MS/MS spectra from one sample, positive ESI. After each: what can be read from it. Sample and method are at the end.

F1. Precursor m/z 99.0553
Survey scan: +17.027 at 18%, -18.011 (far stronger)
strong (>30%): 99.0554 [C4H7N2O+ (precursor)]
medium (5-30%): 56.0498 [C3H6N+ (HNCO lost)] 58.0655
weak (<5%): 71.8944
-> Likely formula C4H6N2O ([M+H]+, ion C4H7N2O+). (p = 0.81). RT = 1048 s Energy setting: 53.

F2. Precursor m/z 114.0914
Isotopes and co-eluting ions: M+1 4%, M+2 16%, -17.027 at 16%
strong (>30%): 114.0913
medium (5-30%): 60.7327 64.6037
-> Ion formula probably C6H12NO+. Another ion of the same compound would help confirm this. RT = 991 s Energy setting: 53.

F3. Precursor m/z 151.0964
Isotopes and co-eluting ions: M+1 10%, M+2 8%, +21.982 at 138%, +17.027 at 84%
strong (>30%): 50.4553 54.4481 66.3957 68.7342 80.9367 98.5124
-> Ion formula probably C6H15O4+. Another ion of the same compound would help confirm this. Some main peaks are unassigned, so the spectrum may be mixed. RT = 1014 s Energy setting: 53.

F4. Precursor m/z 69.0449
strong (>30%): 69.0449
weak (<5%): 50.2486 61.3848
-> Ion formula probably C3H5N2+. May be an in-source fragment. RT = 1017 s Energy setting: 53.

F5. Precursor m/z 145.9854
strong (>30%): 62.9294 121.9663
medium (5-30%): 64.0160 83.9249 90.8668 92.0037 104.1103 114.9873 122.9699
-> Reads as inorganic or metal-containing ion. (p = 0.80). RT = 1013 s Energy setting: 53.

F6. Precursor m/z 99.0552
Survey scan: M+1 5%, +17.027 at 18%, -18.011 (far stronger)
strong (>30%): 99.0554 [C4H7N2O+ (precursor)]
medium (5-30%): 56.0497 [C3H6N+ (HNCO lost)] 63.8931 81.0449 [C4H5N2+ (H2O lost)] 92.0036
-> Likely formula C4H6N2O ([M+H]+, ion C4H7N2O+). (p = 0.74). RT = 1026 s Energy setting: 53.

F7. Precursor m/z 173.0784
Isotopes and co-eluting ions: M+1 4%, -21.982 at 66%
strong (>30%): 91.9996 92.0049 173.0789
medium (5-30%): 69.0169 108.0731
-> Ion formula probably C6H14NaO4+. Another ion of the same compound would help confirm this. RT = 1001 s Energy setting: 53.

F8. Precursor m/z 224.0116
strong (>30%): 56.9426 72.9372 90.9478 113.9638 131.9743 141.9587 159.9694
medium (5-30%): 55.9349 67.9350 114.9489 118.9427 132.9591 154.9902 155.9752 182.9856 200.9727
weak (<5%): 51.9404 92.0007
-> Reads as inorganic or metal-containing ion. (p = 0.80) The spectrum may be mixed. RT = 1004 s Energy setting: 53.

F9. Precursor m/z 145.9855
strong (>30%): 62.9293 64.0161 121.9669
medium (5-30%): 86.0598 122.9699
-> Reads as inorganic or metal-containing ion. (p = 0.80). RT = 1039 s Energy setting: 53.

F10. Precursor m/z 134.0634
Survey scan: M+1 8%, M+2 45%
strong (>30%): 59.9905 [CH2NS+ (C4H10O lost)] 134.0635 [C5H12NOS+ (precursor)]
medium (5-30%): 53.9746 88.0216 [C3H6NS+ (C2H6O lost)]
-> Likely formula C5H11NOS ([M+H]+, ion C5H12NOS+). (p = 0.72). RT = 965 s Energy setting: 53.
Chance of each structure for C5H11NOS [M+H]+: O-ethyl N-ethylcarbamothioate, CCNC(=S)OCC: 0.26 | none of these: 0.74

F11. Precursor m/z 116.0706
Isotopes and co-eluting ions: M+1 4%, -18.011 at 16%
strong (>30%): 71.0129 [C3H3O2+ (C2H7N lost)] 88.0395 [C3H6NO2+ (C2H4 lost)] 116.0707 [C5H10NO2+ (precursor)]
medium (5-30%): 53.0144 58.0657 [C3H8N+ (C2H2O2 lost)] 58.8921 74.0601 [C3H8NO+ (C2H2O lost)] 75.0634 75.0999 78.8708 113.0379
-> Likely formula C5H9NO2 ([M+H]+, ion C5H10NO2+). (p = 0.87). RT = 1045 s Energy setting: 53.
Chance of each structure for C5H9NO2 [M+H]+: 3-ethoxyprop-2-enamide, CCOC=CC(N)=O: 0.11 | none of these: 0.89

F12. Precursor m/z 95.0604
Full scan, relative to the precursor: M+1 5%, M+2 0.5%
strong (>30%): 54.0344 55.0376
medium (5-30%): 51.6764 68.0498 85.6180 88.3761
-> Ion formula C5H7N2+; adduct and structure open. Some main peaks are unassigned, so the spectrum may be mixed. RT = 1007 s Energy setting: 53.

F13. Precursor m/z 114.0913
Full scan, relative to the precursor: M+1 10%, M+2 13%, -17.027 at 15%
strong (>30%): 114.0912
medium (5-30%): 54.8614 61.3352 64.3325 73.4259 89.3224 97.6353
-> Ion formula C6H12NO+; adduct and structure open. Another ion of the same compound would help confirm this. Some main peaks are unassigned, so the spectrum may be mixed. RT = 1036 s Energy setting: 53.

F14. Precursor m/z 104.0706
strong (>30%): 53.9444 58.0654 [C3H8N+ (CH2O2 lost)] 60.0809 [C3H10N+ (CO2 lost)] 62.0602 [C2H8NO+ (C2H2O lost)] 86.0602 [C4H8NO+ (H2O lost)] 86.0966 101.0855
medium (5-30%): 71.0637
-> Likely formula C4H9NO2 ([M+H]+, ion C4H10NO2+). A better scan would help confirm this. (p = 0.83) The spectrum may be mixed. RT = 1036 s Energy setting: 53.

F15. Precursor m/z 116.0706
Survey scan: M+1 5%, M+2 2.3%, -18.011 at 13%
strong (>30%): 71.0129 [C3H3O2+ (C2H7N lost)] 88.0394 [C3H6NO2+ (C2H4 lost)] 116.0705 [C5H10NO2+ (precursor)]
medium (5-30%): 59.0607 74.0600 [C3H8NO+ (C2H2O lost)] 74.0964 75.0551 75.0999
-> Likely formula C5H9NO2 ([M+H]+, ion C5H10NO2+). (p = 0.89). RT = 1000 s Energy setting: 53.
Chance of each structure for C5H9NO2 [M+H]+: 3-ethoxyprop-2-enamide, CCOC=CC(N)=O: 0.11 | none of these: 0.89

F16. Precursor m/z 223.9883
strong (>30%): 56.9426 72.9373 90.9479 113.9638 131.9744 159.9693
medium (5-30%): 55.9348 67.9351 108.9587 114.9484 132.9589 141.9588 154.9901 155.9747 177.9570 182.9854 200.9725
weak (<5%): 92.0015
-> Reads as inorganic or metal-containing ion. (p = 0.80) The spectrum may be mixed. RT = 994 s Energy setting: 53.

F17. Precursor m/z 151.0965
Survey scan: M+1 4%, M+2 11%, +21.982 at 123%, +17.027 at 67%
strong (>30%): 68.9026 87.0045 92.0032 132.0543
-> Ion formula probably C6H15O4+. Some main peaks are unassigned, so the spectrum may be mixed. RT = 1036 s Energy setting: 53.

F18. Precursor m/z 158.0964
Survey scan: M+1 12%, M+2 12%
strong (>30%): 158.0964 [C11H12N+ (precursor)]
medium (5-30%): 92.0051 115.0546 [C9H7+ (C2H5N lost)] 143.0735 [C10H9N+•]
-> Ion formula C11H12N+; adduct and structure open. (p = 0.99). RT = 1001 s Energy setting: 53.
Chance of each structure: Cc1ccc2ccccc2[n+]1C as [M]+: 0.05 | 2,6-Dimethylquinoline, Cc1ccc2nc(C)ccc2c1 as [M+H]+: 0.04 | 2,4-dimethylquinoline, Cc1cc(C)c2ccccc2n1 as [M+H]+: 0.03 | 2-methylnaphthalen-1-amine, Cc1ccc2ccccc2c1N as [M+H]+: 0.03 | none of these: 0.85

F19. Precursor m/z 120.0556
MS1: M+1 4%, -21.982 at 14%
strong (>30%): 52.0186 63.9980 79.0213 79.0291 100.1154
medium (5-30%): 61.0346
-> Ion formula C6H6N3+; adduct and structure open. A better scan would help confirm this. RT = 1026 s Energy setting: 53.

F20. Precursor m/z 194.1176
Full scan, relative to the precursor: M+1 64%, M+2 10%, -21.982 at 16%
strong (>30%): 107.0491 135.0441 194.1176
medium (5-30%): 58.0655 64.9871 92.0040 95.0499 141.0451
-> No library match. No confident formula. Precursor loses C3H9N to 135.0441. RT = 1001 s Energy setting: 53.

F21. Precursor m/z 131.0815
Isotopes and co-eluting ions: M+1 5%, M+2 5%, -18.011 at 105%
strong (>30%): 56.0498 [C3H6N+ (C2H5NO2 lost)] 58.0292 [C2H4NO+ (C3H7NO lost)] 74.0602 [C3H8NO+ (C2H3NO lost)] 102.8855 109.9671 131.0825 [C5H11N2O2+ (precursor)]
-> Likely formula C5H10N2O2 ([M+H]+, ion C5H11N2O2+). (p = 0.88). RT = 1033 s Energy setting: 53.
Chance of each structure for C5H10N2O2 [M+H]+: (propan-2-ylideneamino) N-methylcarbamate, CNC(=O)ON=C(C)C: 0.18 | none of these: 0.82

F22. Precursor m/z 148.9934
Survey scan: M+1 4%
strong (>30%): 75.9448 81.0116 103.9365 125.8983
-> Reads as inorganic or metal-containing ion. (p = 0.65). RT = 1042 s Energy setting: 53.

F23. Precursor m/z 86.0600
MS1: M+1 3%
strong (>30%): 86.0601 [C4H8NO+ (precursor)]
medium (5-30%): 58.0655 [C3H8N+ (CO lost)]
weak (<5%): 77.0793
-> Ion formula C4H8NO+; adduct and structure open. A better scan would help confirm this. (p = 0.97). RT = 978 s Energy setting: 53.
Chance of each structure for C4H7NO [M+H]+: 2-(methylamino)cyclopropan-1-one, CNC1CC1=O: 0.16 | 1,3-dimethylaziridin-2-one, CC1C(=O)N1C: 0.13 | 2-methyl-2H-oxet-3-amine, CC1OC=C1N: 0.06 | none of these: 0.65

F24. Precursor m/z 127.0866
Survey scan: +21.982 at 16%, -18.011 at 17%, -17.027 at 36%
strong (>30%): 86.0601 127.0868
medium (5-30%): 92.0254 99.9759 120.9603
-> Ion formula C6H11N2O+; adduct and structure open. RT = 1033 s Energy setting: 53.

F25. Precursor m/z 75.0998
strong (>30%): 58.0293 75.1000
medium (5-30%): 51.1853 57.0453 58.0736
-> Ion formula C4H12N+; adduct and structure open. The selected precursor is its M+1 isotope peak. RT = 1029 s Energy setting: 53.

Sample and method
MS platform: Thermo Q Exactive Orbitrap
Sample metadata: run type: blank
Data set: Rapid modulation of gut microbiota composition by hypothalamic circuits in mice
